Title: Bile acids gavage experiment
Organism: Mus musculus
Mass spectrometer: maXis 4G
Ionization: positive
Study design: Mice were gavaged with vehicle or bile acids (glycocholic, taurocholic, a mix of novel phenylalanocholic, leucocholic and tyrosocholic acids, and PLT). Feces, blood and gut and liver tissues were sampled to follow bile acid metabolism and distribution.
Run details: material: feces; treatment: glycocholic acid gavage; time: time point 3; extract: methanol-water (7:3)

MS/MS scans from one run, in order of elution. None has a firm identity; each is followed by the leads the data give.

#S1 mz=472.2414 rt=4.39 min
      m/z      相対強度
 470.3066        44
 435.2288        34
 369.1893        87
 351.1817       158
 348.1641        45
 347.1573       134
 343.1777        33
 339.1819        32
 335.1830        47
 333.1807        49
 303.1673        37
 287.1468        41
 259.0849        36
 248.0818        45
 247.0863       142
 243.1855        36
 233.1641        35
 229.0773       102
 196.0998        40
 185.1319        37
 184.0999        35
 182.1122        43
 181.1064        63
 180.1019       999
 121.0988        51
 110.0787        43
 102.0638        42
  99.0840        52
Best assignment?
Tentative composition C25H34N3O6+. Confidence 0.55.
Fragment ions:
- 180.1019 C10H14NO2+
- 229.0773 C16H9N2+
- 247.0863 C16H11N2O+
- 248.0818 C15H10N3O+
- 333.1807 C18H25N2O4+
- 351.1817 C19H27O6+

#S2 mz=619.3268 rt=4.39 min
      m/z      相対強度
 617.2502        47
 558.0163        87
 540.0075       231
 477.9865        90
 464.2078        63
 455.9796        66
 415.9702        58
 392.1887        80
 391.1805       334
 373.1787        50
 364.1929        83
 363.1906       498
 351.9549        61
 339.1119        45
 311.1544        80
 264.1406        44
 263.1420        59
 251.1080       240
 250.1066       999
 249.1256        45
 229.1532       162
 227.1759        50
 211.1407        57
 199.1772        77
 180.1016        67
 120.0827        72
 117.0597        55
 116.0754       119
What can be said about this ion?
Tentative composition C31H47N4O9+. Confidence 0.72.
Fragment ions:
- 180.1016 C10H14NO2+
- 211.1407 C6H19N4O4+
- 227.1759 C12H23N2O2+
- 249.1256 C13H17N2O3+
- 250.1066 C13H16NO4+
- 264.1406 C18H18NO+
- 373.1787 C20H25N2O5+
- 391.1805 C15H27N4O8+

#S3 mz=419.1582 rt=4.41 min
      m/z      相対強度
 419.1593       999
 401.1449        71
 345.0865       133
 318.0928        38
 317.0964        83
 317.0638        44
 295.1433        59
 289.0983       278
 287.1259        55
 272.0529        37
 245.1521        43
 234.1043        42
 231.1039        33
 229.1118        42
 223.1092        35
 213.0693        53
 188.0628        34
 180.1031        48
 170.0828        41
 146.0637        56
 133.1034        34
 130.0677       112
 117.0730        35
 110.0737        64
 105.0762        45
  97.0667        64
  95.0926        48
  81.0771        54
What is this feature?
Tentative composition C24H23N2O5+. Confidence 0.53.
Fragment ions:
- 170.0828 C11H10N2+•
- 180.1031 C10H14NO2+
- 188.0628 C15H8+•
- 213.0693 C17H9+
- 223.1092 C11H15N2O3+
- 229.1118 C14H15NO2+•
- 231.1039 C17H13N+•
- 234.1043 C17H14O+•
- 289.0983 C18H13N2O2+
- 295.1433 C18H19N2O2+
- 318.0928 C23H12NO+
- 345.0865 C20H13N2O4+ (C4H10O lost)
- 419.1593 C24H23N2O5+ (precursor)

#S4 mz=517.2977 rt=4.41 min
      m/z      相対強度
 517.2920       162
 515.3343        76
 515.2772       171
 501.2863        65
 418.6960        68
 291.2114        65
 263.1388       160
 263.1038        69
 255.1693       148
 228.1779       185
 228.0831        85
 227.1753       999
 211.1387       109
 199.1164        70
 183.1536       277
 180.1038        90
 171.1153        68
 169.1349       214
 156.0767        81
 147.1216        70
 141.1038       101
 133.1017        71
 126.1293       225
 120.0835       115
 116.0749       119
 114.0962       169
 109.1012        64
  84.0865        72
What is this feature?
By mass alone: 169.1349 C9H17N2O+, 133.1017 C10H13+, 109.1012 C8H13+.

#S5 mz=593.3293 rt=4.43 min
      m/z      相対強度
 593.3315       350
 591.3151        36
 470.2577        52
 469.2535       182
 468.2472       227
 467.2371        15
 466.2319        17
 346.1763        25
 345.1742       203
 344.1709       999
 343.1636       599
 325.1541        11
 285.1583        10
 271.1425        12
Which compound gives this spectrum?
C33H45N4O6+; most likely C33H44N4O6 as [M+H]+. No structure assigned. Likely class: Tetrapyrroles and derivatives. Confidence 0.73.
Ranked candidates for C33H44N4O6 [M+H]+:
- CCC1=C(C)C(Cc2[nH]c(C=C3N=C(CC4NC(=O)C(C)C4CC)C(C)=C3CCC(=O)O)c(CCC(=O)O)c2C)NC1=O (in silico), p=0.16
- none of these, p=0.84
Fragment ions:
- 468.2472 C26H34N3O5+
- 593.3315 C33H45N4O6+ (precursor)

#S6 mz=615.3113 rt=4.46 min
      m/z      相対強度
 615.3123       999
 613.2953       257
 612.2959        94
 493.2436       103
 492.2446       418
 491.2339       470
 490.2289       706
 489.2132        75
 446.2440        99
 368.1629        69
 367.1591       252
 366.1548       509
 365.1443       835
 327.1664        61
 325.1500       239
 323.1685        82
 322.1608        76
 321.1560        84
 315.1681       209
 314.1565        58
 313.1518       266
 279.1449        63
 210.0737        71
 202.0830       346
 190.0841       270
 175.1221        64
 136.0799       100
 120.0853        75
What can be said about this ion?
[M+Na]+ of C33H44N4O6; best candidate, uncertain: Urobilinogen, CCC1=C(C)C(Cc2[nH]c(Cc3[nH]c(CC4NC(=O)C(C)=C4CC)c(C)c3CCC(=O)O)c(CCC(=O)O)c2C)NC1=O. Likely class: Tetrapyrroles and derivatives. Confidence 0.60.
Ranked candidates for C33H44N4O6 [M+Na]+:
- Urobilinogen, CCC1=C(C)C(Cc2[nH]c(Cc3[nH]c(CC4NC(=O)C(C)=C4CC)c(C)c3CCC(=O)O)c(CCC(=O)O)c2C)NC1=O, p=0.60
- CCC1=C(C)C(Cc2[nH]c(Cc3[nH]c(CC4NC(=O)C(CC)=C4C)c(C)c3CCC(=O)O)c(CCC(=O)O)c2C)NC1=O, p=0.05
- none of these, p=0.35
Fragment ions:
- 190.0841 C9H13NNaO2+
- 323.1685 C13H24N4NaO4+
- 490.2289 C26H33N3NaO5+
- 492.2446 C26H35N3NaO5+
- 615.3123 C33H44N4NaO6+ (precursor)

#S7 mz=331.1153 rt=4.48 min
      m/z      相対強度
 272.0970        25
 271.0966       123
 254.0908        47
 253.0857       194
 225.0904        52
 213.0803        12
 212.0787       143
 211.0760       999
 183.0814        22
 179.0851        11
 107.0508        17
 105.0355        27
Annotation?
Tentative composition C18H19O6+. Confidence 0.70.
Ranked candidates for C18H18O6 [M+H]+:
- O=C(O)CCc1ccc(O)c(-c2cc(CCC(=O)O)ccc2O)c1, p=0.30
- O=C(O)CCc1ccc(Oc2cc(CCC(=O)O)ccc2O)cc1, p=0.15
- none of these, p=0.55
Fragment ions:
- 211.0760 C14H11O2+
- 225.0904 C15H13O2+
- 253.0857 C16H13O3+ (C2H6O3 lost)
- 271.0966 C16H15O4+ (C2H4O2 lost)

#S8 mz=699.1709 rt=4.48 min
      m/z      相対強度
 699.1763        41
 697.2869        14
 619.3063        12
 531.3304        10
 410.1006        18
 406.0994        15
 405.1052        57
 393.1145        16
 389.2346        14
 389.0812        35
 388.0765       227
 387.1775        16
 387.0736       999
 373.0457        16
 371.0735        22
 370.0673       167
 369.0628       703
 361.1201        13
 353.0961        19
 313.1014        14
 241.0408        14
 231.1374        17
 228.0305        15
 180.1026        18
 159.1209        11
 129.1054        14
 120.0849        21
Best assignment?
Tentative composition C30H35O19+. A better scan would help confirm this. Confidence 0.76.
Fragment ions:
- 369.0628 C19H13O8+
- 387.0736 C19H15O9+
- 405.1052 C16H21O12+
- 699.1763 C30H35O19+ (precursor)

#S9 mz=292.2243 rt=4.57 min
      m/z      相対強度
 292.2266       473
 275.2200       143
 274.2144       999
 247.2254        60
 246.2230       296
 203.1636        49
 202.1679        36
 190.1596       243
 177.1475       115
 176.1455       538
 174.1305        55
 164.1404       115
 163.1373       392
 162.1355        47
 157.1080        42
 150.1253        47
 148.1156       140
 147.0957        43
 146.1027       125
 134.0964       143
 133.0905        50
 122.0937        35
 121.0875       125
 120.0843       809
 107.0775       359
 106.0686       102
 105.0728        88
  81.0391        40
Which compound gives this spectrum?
Tentative composition C18H30NO2+. A better scan would help confirm this. Much of the strong signal is not assigned to this ion.

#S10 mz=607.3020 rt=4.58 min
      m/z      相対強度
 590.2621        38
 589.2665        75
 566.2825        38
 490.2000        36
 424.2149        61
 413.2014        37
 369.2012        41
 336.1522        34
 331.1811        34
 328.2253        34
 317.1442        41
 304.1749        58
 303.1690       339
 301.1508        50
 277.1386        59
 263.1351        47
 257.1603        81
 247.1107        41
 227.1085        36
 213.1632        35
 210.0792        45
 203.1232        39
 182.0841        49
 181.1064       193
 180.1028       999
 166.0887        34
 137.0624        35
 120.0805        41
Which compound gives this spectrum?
Tentative composition C30H48NaO11+. This ion alone may not settle the call. Much of the strong signal is not assigned to this ion.

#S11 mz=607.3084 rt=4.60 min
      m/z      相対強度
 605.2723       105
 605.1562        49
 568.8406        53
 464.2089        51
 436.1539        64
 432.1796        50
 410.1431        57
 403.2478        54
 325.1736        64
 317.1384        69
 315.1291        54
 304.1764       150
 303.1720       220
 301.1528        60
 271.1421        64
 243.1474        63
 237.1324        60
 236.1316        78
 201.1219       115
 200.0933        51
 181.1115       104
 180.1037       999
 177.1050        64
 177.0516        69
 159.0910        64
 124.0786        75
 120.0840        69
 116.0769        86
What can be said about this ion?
Tentative composition C33H43N4O7+. A better scan would help confirm this. Much of the strong signal is not assigned to this ion.

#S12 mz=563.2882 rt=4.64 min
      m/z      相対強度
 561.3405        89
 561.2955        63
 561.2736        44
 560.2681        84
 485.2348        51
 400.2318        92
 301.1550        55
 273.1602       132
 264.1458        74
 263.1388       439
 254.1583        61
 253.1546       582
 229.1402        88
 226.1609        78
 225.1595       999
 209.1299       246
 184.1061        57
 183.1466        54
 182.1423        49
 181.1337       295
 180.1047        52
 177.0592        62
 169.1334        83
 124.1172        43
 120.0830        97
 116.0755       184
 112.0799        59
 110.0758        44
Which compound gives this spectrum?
Tentative composition C28H43N4O6S+. Confidence 0.53.
Fragment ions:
- 169.1334 C9H17N2O+
- 177.0592 C7H13O3S+
- 180.1047 C7H18NO2S+
- 181.1337 C10H17N2O+
- 209.1299 C11H17N2O2+
- 225.1595 C12H21N2O2+
- 253.1546 C13H21N2O3+
- 263.1388 C14H19N2O3+
- 264.1458 C11H22NO6+
- 273.1602 C16H21N2O2+
- 400.2318 C24H34NO2S+

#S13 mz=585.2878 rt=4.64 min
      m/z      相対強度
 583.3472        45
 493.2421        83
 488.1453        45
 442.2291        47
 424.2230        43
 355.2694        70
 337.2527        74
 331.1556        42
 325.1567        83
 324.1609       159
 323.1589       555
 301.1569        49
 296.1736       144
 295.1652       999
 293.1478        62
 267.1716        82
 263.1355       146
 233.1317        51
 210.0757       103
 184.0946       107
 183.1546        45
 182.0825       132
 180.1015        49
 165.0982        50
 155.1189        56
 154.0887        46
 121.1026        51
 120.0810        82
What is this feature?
C30H41N4O8+; most likely C30H40N4O8 as [M+H]+. No structure assigned. A better scan would help confirm this. Confidence 0.71.
Fragment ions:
- 120.0810 C8H10N+
- 121.1026 C9H13+
- 155.1189 C8H15N2O+
- 165.0982 C4H13N4O3+
- 180.1015 C10H14NO2+
- 182.0825 C9H12NO3+
- 184.0946 C7H12N4O2+•
- 210.0757 C10H12NO4+
- 233.1317 C18H17+
- 263.1355 C9H19N4O5+
- 267.1716 C14H23N2O3+
- 295.1652 C15H23N2O4+
- 296.1736 C15H24N2O4+•
- 325.1567 C19H21N2O3+
- 337.2527 C24H33O+
- 355.2694 C18H35N4O3+
- 424.2230 C24H30N3O4+

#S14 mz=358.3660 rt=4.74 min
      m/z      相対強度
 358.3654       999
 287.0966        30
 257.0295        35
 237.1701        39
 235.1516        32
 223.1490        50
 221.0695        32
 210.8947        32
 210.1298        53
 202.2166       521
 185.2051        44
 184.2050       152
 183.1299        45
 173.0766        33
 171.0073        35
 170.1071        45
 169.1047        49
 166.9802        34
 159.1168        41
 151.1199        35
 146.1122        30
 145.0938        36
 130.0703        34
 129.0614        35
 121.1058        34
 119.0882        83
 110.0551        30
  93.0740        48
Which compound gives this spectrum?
Tentative composition C22H48NO2+. Confidence 0.89.
Fragment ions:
- 184.2050 C12H26N+
- 202.2166 C12H28NO+
- 358.3654 C22H48NO2+ (precursor)

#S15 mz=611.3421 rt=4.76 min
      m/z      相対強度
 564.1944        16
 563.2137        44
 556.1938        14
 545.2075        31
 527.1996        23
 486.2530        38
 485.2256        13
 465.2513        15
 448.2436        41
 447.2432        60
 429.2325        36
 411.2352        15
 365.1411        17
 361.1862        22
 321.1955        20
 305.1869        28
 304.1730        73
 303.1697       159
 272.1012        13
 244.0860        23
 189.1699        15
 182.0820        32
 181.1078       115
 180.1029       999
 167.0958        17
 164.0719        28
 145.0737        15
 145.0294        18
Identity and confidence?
C33H47N4O7+; most likely C33H46N4O7 as [M+H]+. No structure assigned. Likely class: Tetrapyrroles and derivatives. Confidence 0.81.
Fragment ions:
- 180.1029 C10H14NO2+
- 303.1697 C17H23N2O3+
- 448.2436 C23H34N3O6+

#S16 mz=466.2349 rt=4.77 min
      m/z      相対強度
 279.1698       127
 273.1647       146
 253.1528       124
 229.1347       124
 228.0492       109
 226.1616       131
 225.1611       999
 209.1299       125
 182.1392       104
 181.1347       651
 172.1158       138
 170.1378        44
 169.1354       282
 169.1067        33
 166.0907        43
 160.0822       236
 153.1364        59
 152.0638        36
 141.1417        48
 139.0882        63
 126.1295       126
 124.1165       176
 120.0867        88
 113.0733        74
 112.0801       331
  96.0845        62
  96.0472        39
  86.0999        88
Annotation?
C23H36N3O5S+; most likely C23H35N3O5S as [M+H]+. No structure assigned. Confidence 0.89.
Fragment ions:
- 166.0907 C6H16NO2S+
- 172.1158 C9H18NS+
- 181.1347 C10H17N2O+
- 209.1299 C11H17N2O2+
- 225.1611 C12H21N2O2+
- 228.0492 C13H10NOS+
- 229.1347 C14H17N2O+
- 279.1698 C15H23N2O3+

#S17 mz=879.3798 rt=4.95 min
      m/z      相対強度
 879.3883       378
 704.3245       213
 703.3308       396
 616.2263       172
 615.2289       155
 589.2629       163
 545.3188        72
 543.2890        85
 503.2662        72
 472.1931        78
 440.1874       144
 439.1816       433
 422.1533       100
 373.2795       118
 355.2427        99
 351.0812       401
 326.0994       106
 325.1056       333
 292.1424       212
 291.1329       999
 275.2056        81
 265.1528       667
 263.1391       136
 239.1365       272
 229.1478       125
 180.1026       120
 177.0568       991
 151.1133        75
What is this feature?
C48H55N4O12+; most likely C48H54N4O12 as [M+H]+. No structure assigned. Confidence 0.79.
Ranked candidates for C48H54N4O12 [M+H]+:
- COc1cc(C=CC(=O)NCCCCNC(=O)C=Cc2cc(OC)c3c(c2)C(C(=O)NCCCCNC(=O)C=Cc2ccc(O)c(OC)c2)C(c2ccc(O)c(OC)c2)O3)ccc1O (in silico), p=0.12
- none of these, p=0.88
Fragment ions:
- 177.0568 C13H7N+•
- 180.1026 C10H14NO2+
- 229.1478 C15H19NO+•
- 263.1391 C14H19N2O3+
- 291.1329 C15H19N2O4+
- 292.1424 C15H20N2O4+•
- 373.2795 C18H37N4O4+
- 879.3883 C48H55N4O12+ (precursor)

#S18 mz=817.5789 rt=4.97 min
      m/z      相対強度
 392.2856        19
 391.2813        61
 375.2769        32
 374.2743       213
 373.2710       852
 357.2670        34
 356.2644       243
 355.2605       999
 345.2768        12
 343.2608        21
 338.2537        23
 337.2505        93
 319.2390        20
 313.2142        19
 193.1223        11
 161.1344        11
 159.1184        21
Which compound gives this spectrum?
Composition C48H81O10+; not identified further. A better scan would help confirm this.

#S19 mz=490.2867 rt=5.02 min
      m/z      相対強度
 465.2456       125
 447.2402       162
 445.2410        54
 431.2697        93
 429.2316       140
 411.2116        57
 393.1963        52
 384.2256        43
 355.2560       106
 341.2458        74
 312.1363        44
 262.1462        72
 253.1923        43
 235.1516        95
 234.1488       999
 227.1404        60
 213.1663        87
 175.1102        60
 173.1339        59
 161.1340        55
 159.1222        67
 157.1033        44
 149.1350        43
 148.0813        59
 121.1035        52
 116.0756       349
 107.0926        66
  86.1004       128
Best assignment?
Tentative composition C26H40N3O6+. A better scan would help confirm this. Confidence 0.80.
Fragment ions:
- 173.1339 C13H17+
- 227.1404 C11H19N2O3+
- 234.1488 C14H20NO2+
- 253.1923 C14H25N2O2+
- 447.2402 C23H33N3O6+•
